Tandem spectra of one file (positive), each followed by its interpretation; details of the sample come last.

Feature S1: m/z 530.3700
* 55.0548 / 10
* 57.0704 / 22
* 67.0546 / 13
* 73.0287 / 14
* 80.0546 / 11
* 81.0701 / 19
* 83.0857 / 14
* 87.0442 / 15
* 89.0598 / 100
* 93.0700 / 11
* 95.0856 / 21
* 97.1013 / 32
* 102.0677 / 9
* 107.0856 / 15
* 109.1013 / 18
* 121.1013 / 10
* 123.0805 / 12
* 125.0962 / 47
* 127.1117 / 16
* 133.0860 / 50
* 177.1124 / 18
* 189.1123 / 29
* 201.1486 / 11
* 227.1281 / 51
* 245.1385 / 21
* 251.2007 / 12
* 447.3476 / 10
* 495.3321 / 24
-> Tentative composition C28H52NO8+. Another ion of the same compound would help confirm this. Retention time: 317 s.
Fragment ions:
- 55.0548 C4H7+
- 57.0704 C4H9+
- 67.0546 C5H7+
- 73.0287 C3H5O2+
- 81.0701 C6H9+
- 83.0857 C6H11+
- 87.0442 C4H7O2+
- 93.0700 C7H9+
- 95.0856 C7H11+
- 97.1013 C7H13+
- 107.0856 C8H11+
- 109.1013 C8H13+
- 127.1117 C8H15O+
- 189.1123 C9H17O4+
- 201.1486 C11H21O3+
- 227.1281 C12H19O4+
- 245.1385 C12H21O5+
- 251.2007 C16H27O2+
- 495.3321 C28H47O7+ (loss of H2O + NH3)

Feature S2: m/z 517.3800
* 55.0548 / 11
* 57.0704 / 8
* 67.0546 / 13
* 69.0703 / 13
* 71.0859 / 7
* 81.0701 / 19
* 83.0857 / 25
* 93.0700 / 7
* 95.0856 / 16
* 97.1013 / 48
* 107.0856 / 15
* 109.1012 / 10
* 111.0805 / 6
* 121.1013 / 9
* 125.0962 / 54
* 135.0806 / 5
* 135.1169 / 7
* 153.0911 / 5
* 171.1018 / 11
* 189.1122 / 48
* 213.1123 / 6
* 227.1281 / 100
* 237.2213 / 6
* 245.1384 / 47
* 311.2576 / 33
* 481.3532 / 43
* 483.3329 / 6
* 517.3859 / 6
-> Small ions: 135.1169 C10H15+, 109.1012 C8H13+, 107.0856 C8H11+, 97.1013 C7H13+, 95.0856 C7H11+, 93.0700 C7H9+, 83.0857 C6H11+, 81.0701 C6H9+, 71.0859 C5H11+, 69.0703 C5H9+, 67.0546 C5H7+, 57.0704 C4H9+, 55.0548 C4H7+. Formula: undetermined. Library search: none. Retention time: 318 s.

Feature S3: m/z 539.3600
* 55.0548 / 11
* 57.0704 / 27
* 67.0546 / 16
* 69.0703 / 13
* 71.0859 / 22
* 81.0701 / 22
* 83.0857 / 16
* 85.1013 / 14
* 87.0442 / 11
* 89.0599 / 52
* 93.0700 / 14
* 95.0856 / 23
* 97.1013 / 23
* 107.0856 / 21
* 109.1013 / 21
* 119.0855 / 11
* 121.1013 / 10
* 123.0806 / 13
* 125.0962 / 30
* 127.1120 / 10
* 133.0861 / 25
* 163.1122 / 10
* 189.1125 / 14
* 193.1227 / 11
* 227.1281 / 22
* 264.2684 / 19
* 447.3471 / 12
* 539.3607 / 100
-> Tentative composition C30H51O8+. This scan alone may not settle the call. Retention time: 318 s.
Fragment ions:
- 55.0548 C4H7+
- 57.0704 C4H9+
- 67.0546 C5H7+
- 69.0703 C5H9+
- 71.0859 C5H11+
- 81.0701 C6H9+
- 83.0857 C6H11+
- 85.1013 C6H13+
- 87.0442 C4H7O2+
- 93.0700 C7H9+
- 95.0856 C7H11+
- 97.1013 C7H13+
- 107.0856 C8H11+
- 109.1013 C8H13+
- 119.0855 C9H11+
- 127.1120 C8H15O+
- 163.1122 C11H15O+
- 189.1125 C9H17O4+
- 193.1227 C12H17O2+
- 227.1281 C12H19O4+
- 447.3471 C28H47O4+ (loss of C2H4O4)
- 539.3607 C30H51O8+ (precursor)

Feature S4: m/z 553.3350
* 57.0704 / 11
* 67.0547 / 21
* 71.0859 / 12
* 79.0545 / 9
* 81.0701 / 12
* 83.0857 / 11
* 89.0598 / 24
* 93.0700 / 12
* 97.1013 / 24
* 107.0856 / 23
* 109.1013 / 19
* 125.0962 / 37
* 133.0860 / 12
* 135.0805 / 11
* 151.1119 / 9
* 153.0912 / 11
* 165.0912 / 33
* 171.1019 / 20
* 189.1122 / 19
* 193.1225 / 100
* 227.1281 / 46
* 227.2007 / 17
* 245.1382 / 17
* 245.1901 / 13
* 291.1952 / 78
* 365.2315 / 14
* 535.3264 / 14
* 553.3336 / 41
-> Tentative composition C28H50NaO9+. Retention time: 318 s.
Fragment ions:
- 57.0704 C4H9+
- 67.0547 C5H7+
- 71.0859 C5H11+
- 79.0545 C6H7+
- 81.0701 C6H9+
- 83.0857 C6H11+
- 89.0598 C4H9O2+
- 93.0700 C7H9+
- 97.1013 C7H13+
- 107.0856 C8H11+
- 109.1013 C8H13+
- 133.0860 C6H13O3+
- 135.0805 C9H11O+
- 151.1119 C10H15O+
- 153.0912 C9H13O2+
- 165.0912 C10H13O2+
- 171.1019 C9H15O3+
- 189.1122 C9H17O4+
- 193.1225 C12H17O2+
- 227.1281 C12H19O4+
- 227.2007 C14H27O2+
- 245.1382 C12H21O5+
- 245.1901 C17H25O+
- 535.3264 C28H48NaO8+ (loss of H2O)
- 553.3336 C28H50NaO9+ (precursor)

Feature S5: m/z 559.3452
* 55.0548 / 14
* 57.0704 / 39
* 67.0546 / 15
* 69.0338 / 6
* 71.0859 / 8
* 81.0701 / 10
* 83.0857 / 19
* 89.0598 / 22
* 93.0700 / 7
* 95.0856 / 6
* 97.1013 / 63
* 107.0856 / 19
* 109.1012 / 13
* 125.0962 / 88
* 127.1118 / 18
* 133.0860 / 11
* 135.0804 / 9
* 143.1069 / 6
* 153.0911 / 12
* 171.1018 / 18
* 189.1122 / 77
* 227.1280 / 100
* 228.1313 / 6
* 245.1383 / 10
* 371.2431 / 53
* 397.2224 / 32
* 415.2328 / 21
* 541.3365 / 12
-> Tentative composition C29H51O10+. Retention time: 319 s.
Fragment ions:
- 55.0548 C4H7+
- 57.0704 C4H9+
- 67.0546 C5H7+
- 69.0338 C4H5O+
- 71.0859 C5H11+
- 81.0701 C6H9+
- 83.0857 C6H11+
- 89.0598 C4H9O2+
- 93.0700 C7H9+
- 95.0856 C7H11+
- 97.1013 C7H13+
- 107.0856 C8H11+
- 109.1012 C8H13+
- 127.1118 C8H15O+
- 133.0860 C6H13O3+
- 135.0804 C9H11O+
- 143.1069 C8H15O2+
- 153.0911 C9H13O2+
- 171.1018 C9H15O3+
- 189.1122 C9H17O4+
- 227.1280 C12H19O4+
- 245.1383 C12H21O5+
- 371.2431 C20H35O6+ (loss of C9H16O4)
- 397.2224 C21H33O7+ (loss of C8H18O3)
- 415.2328 C21H35O8+ (loss of C8H16O2)
- 541.3365 C29H49O9+ (loss of H2O)

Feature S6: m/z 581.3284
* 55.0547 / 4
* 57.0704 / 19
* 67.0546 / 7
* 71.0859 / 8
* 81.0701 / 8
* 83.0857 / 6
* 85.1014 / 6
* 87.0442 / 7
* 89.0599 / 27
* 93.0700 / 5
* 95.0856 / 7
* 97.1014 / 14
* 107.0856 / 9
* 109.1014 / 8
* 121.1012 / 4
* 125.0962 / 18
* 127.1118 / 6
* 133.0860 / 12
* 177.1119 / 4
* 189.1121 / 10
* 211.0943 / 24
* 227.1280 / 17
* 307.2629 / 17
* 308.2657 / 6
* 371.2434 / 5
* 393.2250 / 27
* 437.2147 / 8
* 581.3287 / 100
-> Tentative composition C29H50NaO10+. Retention time: 319 s.
Fragment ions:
- 55.0547 C4H7+
- 57.0704 C4H9+
- 67.0546 C5H7+
- 71.0859 C5H11+
- 81.0701 C6H9+
- 83.0857 C6H11+
- 85.1014 C6H13+
- 87.0442 C4H7O2+
- 89.0599 C4H9O2+
- 93.0700 C7H9+
- 95.0856 C7H11+
- 97.1014 C7H13+
- 107.0856 C8H11+
- 109.1014 C8H13+
- 127.1118 C8H15O+
- 133.0860 C6H13O3+
- 177.1119 C8H17O4+
- 189.1121 C9H17O4+
- 211.0943 C9H16NaO4+
- 227.1280 C12H19O4+
- 371.2434 C20H35O6+
- 437.2147 C21H34NaO8+ (loss of C8H16O2)
- 581.3287 C29H50NaO10+ (precursor)

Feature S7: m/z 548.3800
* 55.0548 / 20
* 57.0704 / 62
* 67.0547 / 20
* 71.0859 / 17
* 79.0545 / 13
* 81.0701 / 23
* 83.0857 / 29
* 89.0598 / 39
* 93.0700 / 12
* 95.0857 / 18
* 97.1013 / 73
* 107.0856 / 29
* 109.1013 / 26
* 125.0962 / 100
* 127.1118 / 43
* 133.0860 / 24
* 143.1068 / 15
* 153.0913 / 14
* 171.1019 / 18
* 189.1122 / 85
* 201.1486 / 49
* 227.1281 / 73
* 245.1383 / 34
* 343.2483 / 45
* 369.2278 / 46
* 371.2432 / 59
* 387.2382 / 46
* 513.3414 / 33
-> Tentative composition C28H54NO9+. Retention time: 320 s.
Fragment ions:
- 55.0548 C4H7+
- 57.0704 C4H9+
- 67.0547 C5H7+
- 71.0859 C5H11+
- 79.0545 C6H7+
- 81.0701 C6H9+
- 83.0857 C6H11+
- 89.0598 C4H9O2+
- 93.0700 C7H9+
- 95.0857 C7H11+
- 97.1013 C7H13+
- 107.0856 C8H11+
- 109.1013 C8H13+
- 127.1118 C8H15O+
- 133.0860 C6H13O3+
- 143.1068 C8H15O2+
- 153.0913 C9H13O2+
- 171.1019 C9H15O3+
- 189.1122 C9H17O4+
- 201.1486 C11H21O3+
- 227.1281 C12H19O4+
- 245.1383 C12H21O5+
- 343.2483 C19H35O5+
- 371.2432 C20H35O6+ (loss of C8H19NO3)
- 387.2382 C20H35O7+ (loss of C8H19NO2)
- 513.3414 C28H49O8+ (loss of H2O + NH3)

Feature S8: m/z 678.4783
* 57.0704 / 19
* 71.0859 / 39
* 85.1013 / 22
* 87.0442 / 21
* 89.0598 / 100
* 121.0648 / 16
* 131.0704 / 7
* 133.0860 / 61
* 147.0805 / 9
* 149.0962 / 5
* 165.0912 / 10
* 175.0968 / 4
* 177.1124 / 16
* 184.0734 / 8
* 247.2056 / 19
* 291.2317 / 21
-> Tentatively CCCCCCCCCc1ccc(OCCOCCOCCOCCOCCOCCOCCOCCOCCOCCO)cc1 or a related isomer (C35H64O11, [M+NH4]+). Retention time: 321 s.
Possible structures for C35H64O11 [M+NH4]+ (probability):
- 0.17 CCCCCCCCCc1ccc(OCCOCCOCCOCCOCCOCCOCCOCCOCCOCCO)cc1
- 0.14 CCCCCCC(C)(C)c1ccc(OCCOCCOCCOCCOCCOCCOCCOCCOCCOCCO)cc1
- 0.06 CC(C)CC(C)CC(C)c1ccc(OCCOCCOCCOCCOCCOCCOCCOCCOCCOCCO)cc1
- 0.63 none of these
Fragment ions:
- 57.0704 C4H9+
- 71.0859 C5H11+
- 85.1013 C6H13+
- 87.0442 C4H7O2+
- 89.0598 C4H9O2+
- 121.0648 C8H9O+
- 131.0704 C6H11O3+
- 133.0860 C6H13O3+
- 147.0805 C10H11O+
- 149.0962 C10H13O+
- 165.0912 C10H13O2+
- 175.0968 C8H15O4+
- 177.1124 C8H17O4+
- 247.2056 C17H27O+
- 291.2317 C19H31O2+

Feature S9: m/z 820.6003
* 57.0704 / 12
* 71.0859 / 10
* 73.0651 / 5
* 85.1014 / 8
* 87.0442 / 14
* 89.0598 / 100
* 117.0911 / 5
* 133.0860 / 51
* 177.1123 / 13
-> Ion C40H86NO15+, likely [M+NH4]+ of C40H82O15; structure open. Retention time: 322 s.
Possible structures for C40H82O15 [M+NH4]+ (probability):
- 0.42 CCCCCCCCCCCCOCCOCCOCCOCCOCCOCCOCCOCCOCCOCCOCCOCCOCCOCCO
- 0.58 none of these
Fragment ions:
- 57.0704 C4H9+
- 71.0859 C5H11+
- 73.0651 C4H9O+
- 85.1014 C6H13+
- 87.0442 C4H7O2+
- 89.0598 C4H9O2+
- 117.0911 C6H13O2+
- 133.0860 C6H13O3+
- 177.1123 C8H17O4+

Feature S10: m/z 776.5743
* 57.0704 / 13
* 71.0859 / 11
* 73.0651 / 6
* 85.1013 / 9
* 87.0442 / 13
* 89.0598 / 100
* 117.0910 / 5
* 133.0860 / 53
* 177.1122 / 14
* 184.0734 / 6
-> Ion C38H82NO14+, likely [M+NH4]+ of C38H78O14; structure open. Retention time: 323 s.
Possible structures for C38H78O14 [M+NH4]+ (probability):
- 0.30 CCCCCCCCCCCCOCCOCCOCCOCCOCCOCCOCCOCCOCCOCCOCCOCCOCCO
- 0.70 none of these
Fragment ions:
- 57.0704 C4H9+
- 71.0859 C5H11+
- 73.0651 C4H9O+
- 85.1013 C6H13+
- 87.0442 C4H7O2+
- 89.0598 C4H9O2+
- 117.0910 C6H13O2+
- 133.0860 C6H13O3+
- 177.1122 C8H17O4+

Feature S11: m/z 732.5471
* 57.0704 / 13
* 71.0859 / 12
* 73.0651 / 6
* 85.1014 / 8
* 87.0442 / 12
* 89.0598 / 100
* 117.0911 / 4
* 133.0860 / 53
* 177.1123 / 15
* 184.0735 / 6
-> Tentatively CCCCCCCCCCCCOCCOCCOCCOCCOCCOCCOCCOCCOCCOCCOCCOCCO or a related isomer (C36H74O13, [M+NH4]+). Retention time: 323 s.
Possible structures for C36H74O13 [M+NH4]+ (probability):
- 0.53 CCCCCCCCCCCCOCCOCCOCCOCCOCCOCCOCCOCCOCCOCCOCCOCCO
- 0.47 none of these
Fragment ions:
- 57.0704 C4H9+
- 71.0859 C5H11+
- 73.0651 C4H9O+
- 85.1014 C6H13+
- 87.0442 C4H7O2+
- 89.0598 C4H9O2+
- 117.0911 C6H13O2+
- 133.0860 C6H13O3+
- 177.1123 C8H17O4+

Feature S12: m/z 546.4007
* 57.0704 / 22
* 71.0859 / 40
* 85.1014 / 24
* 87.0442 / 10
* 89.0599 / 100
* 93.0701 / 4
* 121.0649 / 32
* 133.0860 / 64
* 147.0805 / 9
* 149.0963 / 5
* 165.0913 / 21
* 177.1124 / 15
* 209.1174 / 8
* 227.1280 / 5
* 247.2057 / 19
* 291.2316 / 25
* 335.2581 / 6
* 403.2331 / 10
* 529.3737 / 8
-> Tentatively CCCCCCCCCc1ccc(OCCOCCOCCOCCOCCOCCOCCO)cc1 or a related isomer (C29H52O8, [M+NH4]+). Likely class: Benzene and substituted derivatives. Retention time: 324 s.
Possible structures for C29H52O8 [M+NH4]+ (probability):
- 0.22 CCCCCCCCCc1ccc(OCCOCCOCCOCCOCCOCCOCCO)cc1
- 0.18 CCCCCCC(C)(C)c1ccc(OCCOCCOCCOCCOCCOCCOCCO)cc1
- 0.60 none of these
Fragment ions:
- 57.0704 C4H9+
- 71.0859 C5H11+
- 85.1014 C6H13+
- 87.0442 C4H7O2+
- 93.0701 C7H9+
- 121.0649 C8H9O+
- 147.0805 C10H11O+
- 149.0963 C10H13O+
- 165.0913 C10H13O2+
- 209.1174 C12H17O3+
- 227.1280 C12H19O4+
- 247.2057 C17H27O+
- 291.2316 C19H31O2+
- 403.2331 C20H35O8+ (loss of C9H21N)
- 529.3737 C29H53O8+ (loss of NH3)

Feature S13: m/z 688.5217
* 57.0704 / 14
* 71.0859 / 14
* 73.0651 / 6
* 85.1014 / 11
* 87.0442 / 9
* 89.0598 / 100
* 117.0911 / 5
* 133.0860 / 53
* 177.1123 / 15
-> Tentatively CCCCCCCCCCCCOCCOCCOCCOCCOCCOCCOCCOCCOCCOCCOCCO or a related isomer (C34H70O12, [M+NH4]+). Retention time: 324 s.
Possible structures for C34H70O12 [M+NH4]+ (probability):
- 0.57 CCCCCCCCCCCCOCCOCCOCCOCCOCCOCCOCCOCCOCCOCCOCCO
- 0.43 none of these
Fragment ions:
- 57.0704 C4H9+
- 71.0859 C5H11+
- 73.0651 C4H9O+
- 85.1014 C6H13+
- 87.0442 C4H7O2+
- 89.0598 C4H9O2+
- 117.0911 C6H13O2+
- 133.0860 C6H13O3+
- 177.1123 C8H17O4+

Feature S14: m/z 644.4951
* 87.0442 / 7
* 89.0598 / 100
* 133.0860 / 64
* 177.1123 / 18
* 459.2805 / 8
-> Ion C32H70NO11+, likely [M+NH4]+ of C32H66O11; structure open. Likely class: Organooxygen compounds. Retention time: 324 s.
Possible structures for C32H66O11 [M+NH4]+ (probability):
- 0.37 CCCCCCCCCCCCOCCOCCOCCOCCOCCOCCOCCOCCOCCOCCO
- 0.06 CC(C)CC(C)CC(CC(C)C)OCCOCCOCCOCCOCCOCCOCCOCCOCCOCCO
- 0.04 CCCCCCCCCCC(C)OCCOCCOCCOCCOCCOCCOCCOCCOCCOCCO (in silico)
- 0.53 none of these
Fragment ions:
- 87.0442 C4H7O2+
- 89.0598 C4H9O2+
- 133.0860 C6H13O3+
- 177.1123 C8H17O4+
- 459.2805 C20H43O11+ (loss of C12H27N)

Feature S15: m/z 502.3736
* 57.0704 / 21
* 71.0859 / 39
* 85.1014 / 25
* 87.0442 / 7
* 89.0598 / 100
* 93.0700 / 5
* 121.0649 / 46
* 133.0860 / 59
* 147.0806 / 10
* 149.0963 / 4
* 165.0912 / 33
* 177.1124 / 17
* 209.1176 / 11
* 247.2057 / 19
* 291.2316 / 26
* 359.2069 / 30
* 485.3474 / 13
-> Tentatively CCCCCCCCCc1ccc(OCCOCCOCCOCCOCCOCCO)cc1 or a related isomer (C27H48O7, [M+NH4]+). Likely class: Benzene and substituted derivatives. Retention time: 324 s.
Possible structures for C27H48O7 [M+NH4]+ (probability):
- 0.21 CCCCCCC(C)(C)c1ccc(OCCOCCOCCOCCOCCOCCO)cc1
- 0.14 CCCCCCCCCc1ccc(OCCOCCOCCOCCOCCOCCO)cc1
- 0.65 none of these
Fragment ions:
- 57.0704 C4H9+
- 71.0859 C5H11+
- 85.1014 C6H13+
- 87.0442 C4H7O2+
- 93.0700 C7H9+
- 121.0649 C8H9O+
- 147.0806 C10H11O+
- 149.0963 C10H13O+
- 165.0912 C10H13O2+
- 209.1176 C12H17O3+
- 247.2057 C17H27O+
- 359.2069 C18H31O7+ (loss of C9H21N)
- 485.3474 C27H49O7+ (loss of NH3)

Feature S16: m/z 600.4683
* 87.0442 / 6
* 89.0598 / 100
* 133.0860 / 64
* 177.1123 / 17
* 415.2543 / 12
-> [M+NH4]+ of C30H62O10; probably Polidocanol, CCCCCCCCCCCCOCCOCCOCCOCCOCCOCCOCCOCCOCCO or a near isomer. Likely class: Organooxygen compounds. Retention time: 325 s.
Possible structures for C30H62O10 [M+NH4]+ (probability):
- 0.86 Polidocanol, CCCCCCCCCCCCOCCOCCOCCOCCOCCOCCOCCOCCOCCO
- 0.14 none of these
Fragment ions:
- 87.0442 C4H7O2+
- 89.0598 C4H9O2+
- 133.0860 C6H13O3+
- 177.1123 C8H17O4+
- 415.2543 C18H39O10+ (loss of C12H27N)

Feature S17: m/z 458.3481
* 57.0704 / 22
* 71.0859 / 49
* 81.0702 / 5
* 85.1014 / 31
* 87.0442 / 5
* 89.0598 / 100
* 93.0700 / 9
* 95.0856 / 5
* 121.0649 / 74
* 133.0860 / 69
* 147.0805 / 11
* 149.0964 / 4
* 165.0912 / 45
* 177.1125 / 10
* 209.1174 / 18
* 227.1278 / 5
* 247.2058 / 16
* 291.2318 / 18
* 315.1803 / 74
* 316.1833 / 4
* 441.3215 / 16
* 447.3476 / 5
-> Tentatively CCCCCCCCCc1ccc(OCCOCCOCCOCCOCCO)cc1 or a related isomer (C25H44O6, [M+NH4]+). Retention time: 325 s.
Possible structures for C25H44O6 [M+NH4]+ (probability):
- 0.28 CCCCCCC(C)(C)c1ccc(OCCOCCOCCOCCOCCO)cc1
- 0.14 CCCCCCCCCc1ccc(OCCOCCOCCOCCOCCO)cc1
- 0.58 none of these
Fragment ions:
- 57.0704 C4H9+
- 71.0859 C5H11+
- 81.0702 C6H9+
- 85.1014 C6H13+
- 87.0442 C4H7O2+
- 93.0700 C7H9+
- 95.0856 C7H11+
- 121.0649 C8H9O+
- 147.0805 C10H11O+
- 149.0964 C10H13O+
- 165.0912 C10H13O2+
- 209.1174 C12H17O3+
- 227.1278 C12H19O4+
- 247.2058 C17H27O+
- 315.1803 C16H27O6+ (loss of C9H21N)
- 441.3215 C25H45O6+ (loss of NH3)

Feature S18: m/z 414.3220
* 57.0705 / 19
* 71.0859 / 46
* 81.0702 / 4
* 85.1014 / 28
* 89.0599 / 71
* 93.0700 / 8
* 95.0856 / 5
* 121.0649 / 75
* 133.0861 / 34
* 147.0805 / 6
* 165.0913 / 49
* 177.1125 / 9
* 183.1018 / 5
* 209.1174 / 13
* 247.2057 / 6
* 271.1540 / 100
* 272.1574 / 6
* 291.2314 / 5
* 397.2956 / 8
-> Tentatively nonoxynol 4, CCCCCCCCCc1ccc(OCCOCCOCCOCCO)cc1 or a related isomer (C23H40O5, [M+NH4]+). Retention time: 325 s.
Possible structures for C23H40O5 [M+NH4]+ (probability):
- 0.30 CCCCCCC(C)(C)c1ccc(OCCOCCOCCOCCO)cc1
- 0.19 nonoxynol 4, CCCCCCCCCc1ccc(OCCOCCOCCOCCO)cc1
- 0.51 none of these
Fragment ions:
- 57.0705 C4H9+
- 71.0859 C5H11+
- 81.0702 C6H9+
- 85.1014 C6H13+
- 93.0700 C7H9+
- 95.0856 C7H11+
- 121.0649 C8H9O+
- 147.0805 C10H11O+
- 165.0913 C10H13O2+
- 183.1018 C10H15O3+
- 209.1174 C12H17O3+
- 271.1540 C14H23O5+ (loss of C9H21N)
- 397.2956 C23H41O5+ (loss of NH3)

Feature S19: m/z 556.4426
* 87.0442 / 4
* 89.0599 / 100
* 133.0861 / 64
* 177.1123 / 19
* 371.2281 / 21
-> [M+NH4]+ of C28H58O9; probably Octaethylene glycol monododecyl ether, CCCCCCCCCCCCOCCOCCOCCOCCOCCOCCOCCOCCO or a near isomer. Retention time: 325 s.
Possible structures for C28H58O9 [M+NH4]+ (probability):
- 0.74 Octaethylene glycol monododecyl ether, CCCCCCCCCCCCOCCOCCOCCOCCOCCOCCOCCOCCO
- 0.26 none of these
Fragment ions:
- 87.0442 C4H7O2+
- 89.0599 C4H9O2+
- 133.0861 C6H13O3+
- 177.1123 C8H17O4+
- 371.2281 C16H35O9+ (loss of C12H27N)

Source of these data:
Organism or sample type: Homo sapiens
Instrument: Q Exactive
Material: nasal cavity
Method: C18 positive ESI, Q Exactive
Clinical group: healthy
Extract: ethanol-water (9:1)
Title: Amerindians UrbanizationGradient
